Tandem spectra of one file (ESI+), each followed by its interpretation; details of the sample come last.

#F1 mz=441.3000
++++ (>60%): 423.2864 395.2939 [C27H39O2+] 189.1275 [C13H17O+] 187.1479 [C14H19+] 175.1477 [C13H19+] 173.1322 [C13H17+] 95.0856 [C7H11+]
+++ (25-60%): 259.1692 [C17H23O2+] 231.1378 [C15H19O2+] 81.0701 [C6H9+]
Annotation: Ion formula C28H41O4+; adduct and structure open. RT = 5.2 min.
Possible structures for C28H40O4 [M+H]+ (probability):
- Remangilone C, CC1=C(O)C(=O)CC2(C)C1CCC1(C)C2CC=C2C3CC(C)(C)CCC3C(=O)C(O)C21C, p=0.11
- something else, p=0.89

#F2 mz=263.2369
++++ (>60%): 263.2369 [C18H31O+ precursor] 95.0855 [C7H11+] 81.0700 [C6H9+]
+++ (25-60%): 245.2264 [C18H29+] 121.1012 109.1012 [C8H13+] 67.0546 [C5H7+]
++ (5-25%): 149.1325 [C11H17+] 135.1167 93.0699 [C7H9+]
Annotation: Ion formula C18H31O+; adduct and structure open. RT = 5.2 min

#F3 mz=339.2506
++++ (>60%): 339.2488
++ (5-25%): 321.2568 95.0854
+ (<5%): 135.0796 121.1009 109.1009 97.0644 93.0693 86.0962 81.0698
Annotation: Fragments with one fitting formula: 109.1009 C8H13+, 97.0644 C6H9O+, 95.0854 C7H11+, 86.0962 C5H12N+, 81.0698 C6H9+. Possible markers: 86.0962 (leucine or isoleucine immonium). No formula scored well. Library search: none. RT = 5.2 min

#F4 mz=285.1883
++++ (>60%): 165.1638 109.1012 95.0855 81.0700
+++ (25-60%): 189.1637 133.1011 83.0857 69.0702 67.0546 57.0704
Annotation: Fragments with one fitting formula: 165.1638 C12H21+, 109.1012 C8H13+, 95.0855 C7H11+, 83.0857 C6H11+, 81.0700 C6H9+, 69.0702 C5H9+, 67.0546 C5H7+, 57.0704 C4H9+. Formula candidates: C16H29O2S+ (93% of fragment height). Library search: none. RT = 5.2 min

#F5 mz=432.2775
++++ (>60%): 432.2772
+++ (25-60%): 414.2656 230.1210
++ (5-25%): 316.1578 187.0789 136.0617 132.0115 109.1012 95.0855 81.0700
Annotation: Fragments with one fitting formula: 136.0617 C5H6N5+, 109.1012 C8H13+, 95.0855 C7H11+, 81.0700 C6H9+. Possible markers: 136.0617 (protonated adenine). No formula scored well. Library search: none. RT = 5.3 min

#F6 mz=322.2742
++++ (>60%): 62.0605 [C2H8NO+]
+++ (25-60%): 322.2740 [C20H36NO2+ precursor]
++ (5-25%): 261.2213 [C18H29O+] 121.1012 107.0853 [C8H11+] 95.0854 [C7H11+] 93.0698 [C7H9+] 81.0700 [C6H9+] 79.0543 [C6H7+] 67.0545 [C5H7+]
Annotation: Tentatively the lipid NAE 18:3 (C20H35NO2, [M+H]+). RT = 5.3 min

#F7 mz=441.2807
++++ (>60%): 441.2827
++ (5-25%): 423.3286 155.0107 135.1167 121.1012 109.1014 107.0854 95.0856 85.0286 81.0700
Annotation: Fragments with one fitting formula: 109.1014 C8H13+, 107.0854 C8H11+, 95.0856 C7H11+, 85.0286 C4H5O2+, 81.0700 C6H9+. Formula candidates: C19H41N2O9+ (84% of fragment height). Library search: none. RT = 5.3 min

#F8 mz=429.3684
++++ (>60%): 411.3582 [C24H47N2O3+] 129.1021 [C6H13N2O+] 84.0809 [C5H10N+]
+++ (25-60%): 429.3693 [C24H49N2O4+ precursor] 147.1126 [C6H15N2O2+] 130.0862 [C6H12NO2+]
+ (<5%): 393.3479 [C24H45N2O2+] 109.1012 95.0855 81.0701
Annotation: Tentatively 6-amino-2-(12-hydroxyoctadecanoylamino)hexanoic acid, CCCCCCC(O)CCCCCCCCCCC(=O)NC(CCCCN)C(=O)O or a related isomer (C24H48N2O4, [M+H]+). Class: Carboxylic acids and derivatives. RT = 5.3 min.
Possible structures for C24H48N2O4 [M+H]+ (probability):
- 6-amino-2-(12-hydroxyoctadecanoylamino)hexanoic acid, CCCCCCC(O)CCCCCCCCCCC(=O)NC(CCCCN)C(=O)O, p=0.26
- CCCCCCC(O)CCCCCCCCCCC(=O)NCCCCC(N)C(=O)O (in silico), p=0.03
- something else, p=0.71

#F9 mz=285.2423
++++ (>60%): 149.0960 [C10H13O+] 135.1167 97.1011 [C7H13+] 95.0855 [C7H11+] 81.0700 [C6H9+] 69.0702 [C5H9+]
+++ (25-60%): 217.1950 [C16H25+] 121.1011 109.1011 [C8H13+] 83.0856 [C6H11+]
Annotation: Ion formula C17H33O3+; adduct and structure open. Class: Fatty Acyls. RT = 5.3 min

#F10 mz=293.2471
++++ (>60%): 95.0855 [C7H11+] 81.0700 [C6H9+] 67.0545 [C5H7+]
+++ (25-60%): 293.2472 [C19H33O2+ precursor] 123.1167 [C9H15+] 109.1011 [C8H13+]
++ (5-25%): 151.1116 [C10H15O+] 121.1011 95.0491 [C6H7O+] 93.0699 [C7H9+]
Annotation: Tentatively the lipid FA 18:3 methyl ester (C19H32O2, [M+H]+). RT = 5.4 min

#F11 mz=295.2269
++++ (>60%): 277.2163 [C18H29O2+] 151.1117 [C10H15O+] 107.0854 [C8H11+] 99.0804 [C6H11O+] 95.0855 [C7H11+] 93.0699 [C7H9+] 81.0700 [C6H9+] 71.0858 [C5H11+] 67.0546 [C5H7+]
+++ (25-60%): 135.1167
Annotation: Tentatively the lipid FA 18:3;O (C18H30O3, [M+H]+). RT = 5.4 min

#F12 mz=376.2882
++++ (>60%): 341.2510 [C20H37O2S+]
+++ (25-60%): 359.2599 263.2368 [C18H31O+] 109.1011 [C8H13+] 97.1011 [C7H13+] 95.0855 [C7H11+] 83.0855 [C6H11+] 81.0701 [C6H9+] 69.0702 [C5H9+]
++ (5-25%): 245.2260 [C18H29+]
Annotation: Best ion formula, uncertain: C20H42NO3S+. This scan alone may not settle the call. RT = 5.4 min

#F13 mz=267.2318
++++ (>60%): 235.2056 [C16H27O+] 217.1953 [C16H25+] 135.1169 121.1012 97.1011 [C7H13+] 95.0855 [C7H11+] 83.0857 [C6H11+] 81.0700 [C6H9+] 69.0702 [C5H9+]
+++ (25-60%): 109.1011 [C8H13+]
Annotation: Ion formula C17H31O2+; adduct and structure open. RT = 5.4 min

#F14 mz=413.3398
++++ (>60%): 213.1636 [C16H21+] 135.0803 [C9H11O+]
+++ (25-60%): 395.2926 189.1271 [C13H17O+] 175.1117 [C12H15O+] 161.0961 [C11H13O+] 157.1010 [C12H13+] 107.0855 [C8H11+] 95.0855 [C7H11+] 81.0700 [C6H9+]
Annotation: Best ion formula, uncertain: C28H45O2+. This scan alone may not settle the call. RT = 5.4 min

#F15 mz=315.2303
++++ (>60%): 315.2311 [C19H32NaO2+ precursor]
+++ (25-60%): 297.2202 135.1168
++ (5-25%): 175.1117 [C12H15O+] 161.1323 [C12H17+] 147.1166 [C11H15+] 145.1012 [C11H13+] 105.0698 [C8H9+] 95.0854 [C7H11+] 81.0698 [C6H9+]
Annotation: Best ion formula, uncertain: C19H32NaO2+. This scan alone may not settle the call. RT = 5.4 min

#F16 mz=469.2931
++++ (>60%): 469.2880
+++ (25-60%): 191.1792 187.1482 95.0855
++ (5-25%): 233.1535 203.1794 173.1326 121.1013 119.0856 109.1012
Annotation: Fragments with one fitting formula: 173.1326 C13H17+, 119.0856 C9H11+, 109.1012 C8H13+, 95.0855 C7H11+. No formula scored well. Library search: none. RT = 5.4 min

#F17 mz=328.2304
++++ (>60%): 310.2613
+++ (25-60%): 311.2045 [C18H31O2S+] 216.1827 202.1667 121.1011 107.0855 [C8H11+] 95.0855 [C7H11+] 93.0699 [C7H9+] 81.0699 [C6H9+] 67.0546 [C5H7+]
Annotation: Ion formula C18H34NO2S+; adduct and structure open. This scan alone may not settle the call. RT = 5.5 min

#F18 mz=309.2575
++++ (>60%): 309.2575 [C23H33+ precursor]
+++ (25-60%): 145.1011 [C11H13+]
++ (5-25%): 215.1794 [C16H23+] 213.1637 [C16H21+] 201.1635 [C15H21+] 199.1479 [C15H19+] 161.1324 [C12H17+] 149.1324 [C11H17+] 147.1167 [C11H15+] 107.0855 [C8H11+]
Annotation: Best ion formula, uncertain: C23H33+. The call may need more than this one scan. RT = 5.5 min

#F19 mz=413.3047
++++ (>60%): 413.3068 [C27H41O3+ precursor] 395.2938 [C27H39O2+]
+++ (25-60%): 271.2059 [C19H27O+] 253.1958 [C19H25+] 145.1011 [C11H13+] 123.0804 [C8H11O+] 109.1011 [C8H13+] 107.0856 [C8H11+] 95.0856 [C7H11+]
++ (5-25%): 159.1172 [C12H15+]
Annotation: Ion C27H41O3+, likely [M+H-2H2O]+ of C27H44O5; structure open. RT = 5.5 min

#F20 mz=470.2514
++++ (>60%): 285.2424 [C17H33O3+]
+++ (25-60%): 155.0103 [C3H8O5P+] 106.0499 [C3H8NO3+] 88.0394 [C3H6NO2+]
++ (5-25%): 365.2089 [C17H34O6P+] 298.2377 [C17H32NO3+] 95.0856 [C7H11+] 71.0858 [C5H11+] 60.0448 [C2H6NO+] 57.0704 [C4H9+]
Annotation: Tentatively the lipid LPS 14:0 (C20H40NO9P, [M+H]+). RT = 5.5 min

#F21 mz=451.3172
++++ (>60%): 451.3168 [C25H43N2O5+ precursor] 267.2063 [C15H27N2O2+] 204.1747 [C14H22N+]
+++ (25-60%): 353.2422 290.2112 [C18H28NO2+] 155.0100 88.0393 [C3H6NO2+]
++ (5-25%): 276.1963 [C17H26NO2+] 125.0963 [C8H13O+] 107.0856 [C8H11+]
Annotation: Ion C25H43N2O5+, likely [M+H]+ of C25H42N2O5; structure open. RT = 5.5 min

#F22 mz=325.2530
++++ (>60%): 325.2533 [C23H33O+ precursor] 147.1168 [C11H15+]
+++ (25-60%): 293.2116 145.1012 [C11H13+] 111.0804 [C7H11O+]
++ (5-25%): 307.2453 275.2006 151.1117 [C10H15O+] 109.1012 [C8H13+] 95.0856 [C7H11+]
Annotation: Best ion formula, uncertain: C23H33O+. This scan alone may not settle the call. RT = 5.5 min

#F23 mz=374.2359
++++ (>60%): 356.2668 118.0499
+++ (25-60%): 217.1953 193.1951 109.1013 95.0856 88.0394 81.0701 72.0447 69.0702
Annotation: Fragments with one fitting formula: 118.0499 C4H8NO3+, 109.1013 C8H13+, 95.0856 C7H11+, 88.0394 C3H6NO2+, 81.0701 C6H9+, 72.0447 C3H6NO+, 69.0702 C5H9+. No formula scored well. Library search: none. RT = 5.6 min

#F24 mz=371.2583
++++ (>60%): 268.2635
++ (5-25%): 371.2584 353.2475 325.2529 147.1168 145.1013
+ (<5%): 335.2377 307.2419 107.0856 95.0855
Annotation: Best ion formula, uncertain: C24H35O3+. This scan alone may not settle the call. Much of the strong signal is not assigned to this ion. RT = 5.6 min

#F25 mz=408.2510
++++ (>60%): 155.0104 [C3H8O5P+]
+++ (25-60%): 365.2090 [C17H34O6P+] 254.2480 [C16H32NO+]
++ (5-25%): 408.2469 [C19H39NO6P+ precursor] 355.2620 285.2418 [C17H33O3+] 211.2054 [C14H27O+] 81.0701 [C6H9+] 71.0857 [C5H11+] 57.0703 [C4H9+]
Annotation: Best ion formula, uncertain: C19H39NO6P+. This scan alone may not settle the call. RT = 5.6 min

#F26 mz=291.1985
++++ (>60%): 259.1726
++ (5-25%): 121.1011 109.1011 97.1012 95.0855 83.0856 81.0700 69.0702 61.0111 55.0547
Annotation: Losses from the precursor: CH4O to 259.1726. Fragments with one fitting formula: 97.1012 C7H13+, 83.0856 C6H11+, 81.0700 C6H9+, 69.0702 C5H9+. Formula candidates: C15H31O3S+ (95% of fragment height). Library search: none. RT = 5.6 min

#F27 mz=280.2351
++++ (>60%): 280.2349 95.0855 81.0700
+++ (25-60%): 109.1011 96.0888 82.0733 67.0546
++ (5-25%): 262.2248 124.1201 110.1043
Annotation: Ion formula C18H31O2+; adduct and structure open. What was isolated is the M+1 isotope of that ion. RT = 5.7 min

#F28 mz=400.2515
++++ (>60%): 95.0855 [C7H11+] 81.0700 [C6H9+] 67.0545 [C5H7+]
+++ (25-60%): 400.2540 [C21H38NO4S+ precursor] 337.2192 [C20H33O2S+] 121.1011 109.1012 [C8H13+] 107.0854 [C8H11+] 93.0699 [C7H9+] 69.0702 [C5H9+]
Annotation: Ion C21H38NO4S+, likely [M+H]+ of C21H37NO4S; structure open. RT = 5.7 min

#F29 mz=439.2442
++++ (>60%): 299.2579 [C18H35O3+] 285.2423 [C17H33O3+]
+++ (25-60%): 155.0102 [C3H8O5P+] 95.0855 [C7H11+] 71.0858 [C5H11+] 57.0703 [C4H9+]
++ (5-25%): 109.1010 [C8H13+] 85.1012 [C6H13+] 81.0700 [C6H9+] 69.0702 [C5H9+]
Annotation: Best ion formula, uncertain: C20H40O8P+. This scan alone may not settle the call. RT = 5.7 min

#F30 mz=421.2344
++++ (>60%): 285.2423 [C17H33O3+] 155.0103 [C3H8O5P+] 136.9997 [C3H6O4P+]
+++ (25-60%): 421.2339 [C20H38O7P+ precursor] 98.9841 [H4O4P+] 95.0855 [C7H11+] 71.0858 [C5H11+] 57.0703 [C4H9+]
++ (5-25%): 109.1012 [C8H13+] 81.0700 [C6H9+]
Annotation: Likely the lipid LPG 14:0 (C20H41O9P, [M+H-2H2O]+). RT = 5.7 min

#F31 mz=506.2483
++++ (>60%): 419.2168 [C18H37NaO7P+] 299.2578 [C18H35O3+]
+++ (25-60%): 506.2482 [C21H42NNaO9P+ precursor] 401.2059 [C18H35NaO6P+] 207.9984 [C3H8NNaO6P+] 120.9661
++ (5-25%): 339.2496 [C18H36NaO4+] 195.0023 [C3H9NaO6P+] 95.0855 [C7H11+] 57.0703 [C4H9+]
Annotation: Tentatively the lipid LPS 15:0 (C21H42NO9P, [M+Na]+). RT = 5.7 min

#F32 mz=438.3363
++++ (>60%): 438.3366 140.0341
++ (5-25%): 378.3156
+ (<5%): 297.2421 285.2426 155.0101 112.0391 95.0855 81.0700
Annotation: Best ion formula, uncertain: C29H44NO2+. This ion alone may not settle the call. RT = 5.7 min

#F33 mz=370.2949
++++ (>60%): 85.0285 [C4H5O2+]
+++ (25-60%): 370.2950 [C21H40NO4+ precursor]
++ (5-25%): 311.2213 [C18H31O4+] 60.0812 [C3H10N+]
+ (<5%): 209.1896 191.1787 144.1016 135.1170 121.1013
Annotation: Ion C21H40NO4+, likely [M]+ of C21H40NO4; structure open. RT = 5.8 min

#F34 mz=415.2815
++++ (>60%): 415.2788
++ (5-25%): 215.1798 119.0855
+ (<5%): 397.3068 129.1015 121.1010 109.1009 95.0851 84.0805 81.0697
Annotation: Fragments with one fitting formula: 119.0855 C9H11+, 109.1009 C8H13+, 95.0851 C7H11+, 84.0805 C5H10N+, 81.0697 C6H9+. No formula scored well. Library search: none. RT = 5.8 min

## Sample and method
Source given for the study: environmental samples
Instrument: Q Exactive
Preparation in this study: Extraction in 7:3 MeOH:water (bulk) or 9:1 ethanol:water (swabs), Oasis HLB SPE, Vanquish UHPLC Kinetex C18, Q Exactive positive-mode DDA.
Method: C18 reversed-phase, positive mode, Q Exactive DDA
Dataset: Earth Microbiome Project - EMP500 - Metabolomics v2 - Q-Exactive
